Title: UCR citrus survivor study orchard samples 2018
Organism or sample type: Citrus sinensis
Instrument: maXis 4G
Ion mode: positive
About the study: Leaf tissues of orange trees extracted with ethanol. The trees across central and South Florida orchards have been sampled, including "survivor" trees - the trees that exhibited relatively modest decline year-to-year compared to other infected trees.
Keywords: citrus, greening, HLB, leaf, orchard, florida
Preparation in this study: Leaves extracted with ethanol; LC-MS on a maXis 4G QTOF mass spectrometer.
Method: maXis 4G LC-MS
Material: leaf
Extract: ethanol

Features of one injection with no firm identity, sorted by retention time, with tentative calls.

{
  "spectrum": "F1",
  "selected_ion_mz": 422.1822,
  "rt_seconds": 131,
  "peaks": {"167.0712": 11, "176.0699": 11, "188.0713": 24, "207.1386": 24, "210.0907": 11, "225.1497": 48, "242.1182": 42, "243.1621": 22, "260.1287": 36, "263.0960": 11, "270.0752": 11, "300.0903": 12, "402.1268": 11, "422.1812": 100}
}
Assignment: C21H28NO8+; most likely C21H27NO8 as [M+H]+. No structure assigned. A better scan would help confirm this.
Annotated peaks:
- 167.0712 = C9H11O3+
- 176.0699 = C10H10NO2+
- 188.0713 = C11H10NO2+
- 207.1386 = C13H19O2+
- 210.0907 = C14H12NO+
- 225.1497 = C13H21O3+
- 242.1182 = C15H16NO2+
- 243.1621 = C16H21NO+•
- 260.1287 = C15H18NO3+
- 422.1812 = precursor

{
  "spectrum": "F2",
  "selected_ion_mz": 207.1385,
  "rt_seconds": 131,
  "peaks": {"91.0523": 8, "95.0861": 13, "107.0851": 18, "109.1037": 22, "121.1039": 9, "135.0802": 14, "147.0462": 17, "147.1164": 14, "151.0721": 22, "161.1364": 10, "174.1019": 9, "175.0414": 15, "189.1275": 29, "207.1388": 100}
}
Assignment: Composition C13H19O2+; not identified further.

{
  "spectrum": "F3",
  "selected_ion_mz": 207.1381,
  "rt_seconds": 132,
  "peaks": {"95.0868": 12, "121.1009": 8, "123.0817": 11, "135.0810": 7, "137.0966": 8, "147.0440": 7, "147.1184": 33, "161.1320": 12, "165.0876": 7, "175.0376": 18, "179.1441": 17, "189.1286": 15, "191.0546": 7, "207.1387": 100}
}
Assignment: Composition C13H19O2+; not identified further. A better scan would help confirm this.

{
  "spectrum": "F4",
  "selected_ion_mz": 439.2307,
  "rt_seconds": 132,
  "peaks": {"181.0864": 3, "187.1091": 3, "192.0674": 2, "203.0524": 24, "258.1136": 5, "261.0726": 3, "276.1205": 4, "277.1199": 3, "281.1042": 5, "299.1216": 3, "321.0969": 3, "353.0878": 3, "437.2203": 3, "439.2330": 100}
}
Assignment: Ion formula probably C21H36NaO8+.
Annotated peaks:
- 181.0864 = C10H13O3+
- 187.1091 = C11H16NaO+
- 203.0524 = C6H12NaO6+
- 439.2330 = precursor

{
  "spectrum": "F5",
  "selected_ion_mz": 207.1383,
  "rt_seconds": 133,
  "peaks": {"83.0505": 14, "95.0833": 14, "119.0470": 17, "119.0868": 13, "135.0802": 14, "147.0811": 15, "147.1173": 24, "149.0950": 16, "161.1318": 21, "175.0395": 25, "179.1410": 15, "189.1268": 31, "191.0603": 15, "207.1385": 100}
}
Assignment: Composition C13H19O2+; not identified further. A better scan would help confirm this.

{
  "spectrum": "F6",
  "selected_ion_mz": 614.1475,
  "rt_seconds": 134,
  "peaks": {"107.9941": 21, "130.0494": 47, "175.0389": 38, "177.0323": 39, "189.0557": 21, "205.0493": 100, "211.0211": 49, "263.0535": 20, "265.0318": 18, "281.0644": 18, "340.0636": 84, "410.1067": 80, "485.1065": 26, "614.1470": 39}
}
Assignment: Ion formula probably C25H32N3O11S2+.
Annotated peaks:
- 107.9941 = C2H6NS2+
- 130.0494 = C5H8NO3+
- 175.0389 = C10H7O3+
- 177.0323 = C5H9N2O3S+
- 205.0493 = C11H9O4+
- 485.1065 = C20H25N2O8S2+
- 614.1470 = precursor

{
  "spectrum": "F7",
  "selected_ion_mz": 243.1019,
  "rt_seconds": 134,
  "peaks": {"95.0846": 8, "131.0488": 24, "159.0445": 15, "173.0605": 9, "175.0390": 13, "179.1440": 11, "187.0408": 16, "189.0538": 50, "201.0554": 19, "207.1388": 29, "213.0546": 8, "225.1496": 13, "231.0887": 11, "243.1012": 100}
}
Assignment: Composition C15H15O3+; not identified further. A better scan would help confirm this.
Structure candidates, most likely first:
- Auraptenol, C=C(C)C(O)Cc1c(OC)ccc2ccc(=O)oc12 as [M+H-H2O]+, p=18%
- Meranzin, COc1ccc2ccc(=O)oc2c1CC(O)C(C)(C)O as [M+H-2H2O]+, p=5%
- not listed, p=77%
Annotated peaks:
- 95.0846 = C7H11+
- 131.0488 = C9H7O+
- 159.0445 = C10H7O2+
- 173.0605 = C11H9O2+
- 175.0390 = C10H7O3+
- 189.0538 = C11H9O3+
- 201.0554 = C12H9O3+
- 213.0546 = C13H9O3+
- 243.1012 = precursor

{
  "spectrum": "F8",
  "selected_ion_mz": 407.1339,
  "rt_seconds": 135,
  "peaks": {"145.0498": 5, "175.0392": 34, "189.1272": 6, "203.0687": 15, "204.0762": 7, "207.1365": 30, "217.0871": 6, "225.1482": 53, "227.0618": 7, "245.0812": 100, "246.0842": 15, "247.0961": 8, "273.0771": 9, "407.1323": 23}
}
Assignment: C20H23O9+; most likely C20H22O9 as [M+H]+. No structure assigned.
Structure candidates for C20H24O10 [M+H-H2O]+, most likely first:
- Praeroside II, CC1(C)Oc2ccc3ccc(=O)oc3c2C(O)C1OC1OC(CO)C(O)C(O)C1O, p=14%
- not listed, p=86%
Annotated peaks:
- 145.0498 = C6H9O4+
- 175.0392 = C10H7O3+
- 189.1272 = C13H17O+
- 217.0871 = C13H13O3+
- 245.0812 = C14H13O4+
- 247.0961 = C14H15O4+
- 273.0771 = C15H13O5+
- 407.1323 = precursor

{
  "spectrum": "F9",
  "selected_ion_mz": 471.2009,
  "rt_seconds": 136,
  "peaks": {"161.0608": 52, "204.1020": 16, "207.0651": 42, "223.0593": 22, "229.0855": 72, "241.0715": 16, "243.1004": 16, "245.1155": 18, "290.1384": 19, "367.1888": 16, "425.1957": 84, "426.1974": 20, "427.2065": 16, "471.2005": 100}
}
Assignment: [M+H]+ of C26H30O8; best candidate, uncertain: Limonin, CC1(C)OC2CC(=O)OCC23C1CC(=O)C1(C)C3CCC2(C)C(c3ccoc3)OC(=O)C3OC321. Class: Steroids and steroid derivatives.
Structure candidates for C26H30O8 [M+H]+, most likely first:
- Limonin, CC1(C)OC2CC(=O)OCC23C1CC(=O)C1(C)C3CCC2(C)C(c3ccoc3)OC(=O)C3OC321, p=58%
- CC(C)(O)C1CC(=O)C2(C)C3C(CC4(C)C(c5ccoc5)OC(=O)C5OC542)OC(=O)C=CC13C, p=6%
- CC1(C)OC2CCC(=O)OC23C1CC(=O)C1(C)C3CCC2(C)C(c3ccoc3)OC(=O)C3OC321, p=6%
- CC1(C)OC2CC(=O)OCC23C1CC(=O)C1(C)C3CCC2(C)C(c3ccco3)OC(=O)C3OC321, p=6%
- CC1(O)CC2CC(=O)OCC23C1CC(=O)C1(C)C3CCC2(C)C(c3ccoc3)OC(=O)C3OC321, p=5%
- not listed, p=19%
Annotated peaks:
- 207.0651 = C11H11O4+
- 223.0593 = C11H11O5+
- 229.0855 = C14H13O3+
- 241.0715 = C11H13O6+
- 243.1004 = C15H15O3+
- 367.1888 = C23H27O4+
- 425.1957 = C25H29O6+
- 471.2005 = precursor

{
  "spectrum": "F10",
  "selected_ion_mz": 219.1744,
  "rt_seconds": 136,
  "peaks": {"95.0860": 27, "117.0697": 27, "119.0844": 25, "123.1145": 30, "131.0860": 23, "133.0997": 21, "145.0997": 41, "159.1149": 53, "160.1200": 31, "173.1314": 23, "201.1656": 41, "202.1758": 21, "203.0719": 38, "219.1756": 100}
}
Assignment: Composition C15H23O+; not identified further. Some main peaks are unassigned, so the spectrum may be mixed.

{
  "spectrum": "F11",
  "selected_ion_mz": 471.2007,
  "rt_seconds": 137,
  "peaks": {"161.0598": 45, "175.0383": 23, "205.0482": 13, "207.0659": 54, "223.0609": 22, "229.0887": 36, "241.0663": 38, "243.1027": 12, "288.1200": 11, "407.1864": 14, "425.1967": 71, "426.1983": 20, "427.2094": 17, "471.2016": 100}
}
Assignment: Tentatively Limonin, CC1(C)OC2CC(=O)OCC23C1CC(=O)C1(C)C3CCC2(C)C(c3ccoc3)OC(=O)C3OC321 or a related isomer (C26H30O8, [M+H]+).
Structure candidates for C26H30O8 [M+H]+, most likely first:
- Limonin, CC1(C)OC2CC(=O)OCC23C1CC(=O)C1(C)C3CCC2(C)C(c3ccoc3)OC(=O)C3OC321, p=23%
- CC1(C)OC2CC(=O)OCC23C1C(=O)CC1(C)C3CCC2(C)C(c3ccoc3)OC(=O)C3OC321, p=5%
- not listed, p=72%
Annotated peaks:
- 161.0598 = C10H9O2+
- 175.0383 = C10H7O3+
- 207.0659 = C11H11O4+
- 223.0609 = C11H11O5+
- 243.1027 = C15H15O3+
- 288.1200 = C13H20O7+•
- 407.1864 = C25H27O5+
- 425.1967 = C25H29O6+
- 427.2094 = C25H31O6+
- 471.2016 = precursor

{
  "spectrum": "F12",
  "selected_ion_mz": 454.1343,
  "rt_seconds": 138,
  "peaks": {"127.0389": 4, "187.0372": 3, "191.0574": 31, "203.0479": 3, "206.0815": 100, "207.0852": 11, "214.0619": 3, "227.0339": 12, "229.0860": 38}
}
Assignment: Ion formula probably C20H24NO11+.
Annotated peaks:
- 191.0574 = C10H9NO3+•
- 206.0815 = C11H12NO3+
- 227.0339 = C13H7O4+
- 229.0860 = C14H13O3+

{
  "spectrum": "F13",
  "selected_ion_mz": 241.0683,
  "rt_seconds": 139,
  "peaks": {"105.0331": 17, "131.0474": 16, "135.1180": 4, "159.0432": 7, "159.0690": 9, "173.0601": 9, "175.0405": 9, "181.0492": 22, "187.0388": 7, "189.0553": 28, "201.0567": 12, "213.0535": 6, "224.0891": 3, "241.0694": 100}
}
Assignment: Ion formula probably C9H14NaO6+.

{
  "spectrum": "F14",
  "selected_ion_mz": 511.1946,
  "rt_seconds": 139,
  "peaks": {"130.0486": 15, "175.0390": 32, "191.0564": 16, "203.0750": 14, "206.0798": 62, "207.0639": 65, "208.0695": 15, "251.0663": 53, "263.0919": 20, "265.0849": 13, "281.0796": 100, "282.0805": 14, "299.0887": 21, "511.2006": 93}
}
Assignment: Candidate ion formulas, none certain: C27H26F3N4O3+, score 0.22.

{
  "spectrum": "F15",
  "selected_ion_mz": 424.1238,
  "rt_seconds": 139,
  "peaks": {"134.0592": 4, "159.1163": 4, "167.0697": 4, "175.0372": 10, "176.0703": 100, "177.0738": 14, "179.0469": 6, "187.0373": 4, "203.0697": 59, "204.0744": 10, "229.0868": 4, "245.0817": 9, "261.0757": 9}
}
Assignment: C19H22NO10+; most likely C19H21NO10 as [M+H]+. No structure assigned.
Structure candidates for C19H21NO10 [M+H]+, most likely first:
- Cn1c(=O)cc(OC2OC(COC(=O)CC(=O)O)C(O)C(O)C2O)c2ccccc21 (in silico), p=16%
- not listed, p=84%
Annotated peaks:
- 176.0703 = C10H10NO2+
- 203.0697 = C12H11O3+
- 245.0817 = C14H13O4+
- 261.0757 = C14H13O5+
